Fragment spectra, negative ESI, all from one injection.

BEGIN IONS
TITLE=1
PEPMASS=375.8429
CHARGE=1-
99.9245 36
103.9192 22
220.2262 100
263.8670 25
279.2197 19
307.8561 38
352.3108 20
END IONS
Reads as inorganic or metal-containing ion. This scan alone may not settle the call. Retention time: 1.5 min. CE 40.

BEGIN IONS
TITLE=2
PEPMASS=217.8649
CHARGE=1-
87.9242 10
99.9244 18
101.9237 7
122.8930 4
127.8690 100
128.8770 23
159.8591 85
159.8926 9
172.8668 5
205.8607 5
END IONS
Reads as inorganic or metal-containing ion. Retention time: 1.5 min. CE 40.

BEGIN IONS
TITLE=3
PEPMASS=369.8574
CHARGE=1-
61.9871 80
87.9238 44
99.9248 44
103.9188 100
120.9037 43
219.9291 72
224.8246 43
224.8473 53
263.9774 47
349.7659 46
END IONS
Reads as inorganic or metal-containing ion. Retention time: 1.5 min. CE 40.

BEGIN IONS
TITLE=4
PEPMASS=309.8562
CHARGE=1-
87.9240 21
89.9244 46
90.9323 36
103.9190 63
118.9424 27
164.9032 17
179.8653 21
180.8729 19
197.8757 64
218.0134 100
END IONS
Reads as inorganic or metal-containing ion. Retention time: 1.5 min. CE 40.

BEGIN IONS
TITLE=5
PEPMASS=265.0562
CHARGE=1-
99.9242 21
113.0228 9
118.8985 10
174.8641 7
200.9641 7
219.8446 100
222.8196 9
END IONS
Reads as inorganic or metal-containing ion. Retention time: 1.5 min. CE 40.

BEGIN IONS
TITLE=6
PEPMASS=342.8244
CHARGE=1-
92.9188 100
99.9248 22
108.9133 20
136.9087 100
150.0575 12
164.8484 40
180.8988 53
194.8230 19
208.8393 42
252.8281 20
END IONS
Reads as inorganic or metal-containing ion. Retention time: 1.5 min. CE 40.

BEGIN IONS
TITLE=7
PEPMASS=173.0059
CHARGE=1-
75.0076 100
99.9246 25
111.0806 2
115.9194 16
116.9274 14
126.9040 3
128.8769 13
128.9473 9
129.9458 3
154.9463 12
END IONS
Reads as inorganic or metal-containing ion. Retention time: 1.5 min. CE 40.

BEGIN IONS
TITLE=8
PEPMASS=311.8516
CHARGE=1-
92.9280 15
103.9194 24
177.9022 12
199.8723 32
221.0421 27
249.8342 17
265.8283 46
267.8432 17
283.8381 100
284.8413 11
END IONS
Reads as inorganic or metal-containing ion. Retention time: 1.5 min. CE 40.

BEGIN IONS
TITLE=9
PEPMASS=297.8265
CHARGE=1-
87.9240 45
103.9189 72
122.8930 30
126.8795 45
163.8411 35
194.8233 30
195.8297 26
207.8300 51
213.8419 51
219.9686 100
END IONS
Reads as inorganic or metal-containing ion. Retention time: 1.5 min. CE 40.

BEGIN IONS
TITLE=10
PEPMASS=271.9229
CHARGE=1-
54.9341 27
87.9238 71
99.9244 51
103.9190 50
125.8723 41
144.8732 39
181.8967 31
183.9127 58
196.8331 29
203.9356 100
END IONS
Reads as inorganic or metal-containing ion. Retention time: 1.5 min. CE 40.

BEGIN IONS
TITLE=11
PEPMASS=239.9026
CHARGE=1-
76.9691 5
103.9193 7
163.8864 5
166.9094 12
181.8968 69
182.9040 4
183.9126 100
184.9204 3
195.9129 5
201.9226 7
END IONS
Reads as inorganic or metal-containing ion. Retention time: 1.5 min. CE 40.

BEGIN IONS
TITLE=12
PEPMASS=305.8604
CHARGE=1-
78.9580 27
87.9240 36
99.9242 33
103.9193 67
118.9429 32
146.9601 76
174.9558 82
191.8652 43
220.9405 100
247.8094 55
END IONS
Reads as inorganic or metal-containing ion. Retention time: 1.5 min. CE 40.

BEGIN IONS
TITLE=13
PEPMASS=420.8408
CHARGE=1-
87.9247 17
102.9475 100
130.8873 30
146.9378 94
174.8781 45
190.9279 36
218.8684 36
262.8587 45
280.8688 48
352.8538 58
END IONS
Reads as inorganic or metal-containing ion. Retention time: 1.5 min. CE 40.

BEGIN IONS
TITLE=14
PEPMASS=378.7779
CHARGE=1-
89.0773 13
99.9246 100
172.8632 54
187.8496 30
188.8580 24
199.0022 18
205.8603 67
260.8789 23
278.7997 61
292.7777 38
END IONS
Reads as inorganic or metal-containing ion. Retention time: 1.5 min. CE 40.

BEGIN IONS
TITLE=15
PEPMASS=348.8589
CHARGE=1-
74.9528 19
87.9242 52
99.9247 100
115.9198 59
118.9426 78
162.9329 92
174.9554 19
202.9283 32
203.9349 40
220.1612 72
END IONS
Reads as inorganic or metal-containing ion. Retention time: 1.5 min. CE 40.

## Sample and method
Sample origin: Edwardsiella tarda
Acquired on: Agilent 6470A
Treatment: exogenous L-arginine
Time: 5 h
Material: Bacterial cells
Strain: ATCC 15947
Medium: M9 minimal medium
Sample: sample source: Wild-type
Dataset: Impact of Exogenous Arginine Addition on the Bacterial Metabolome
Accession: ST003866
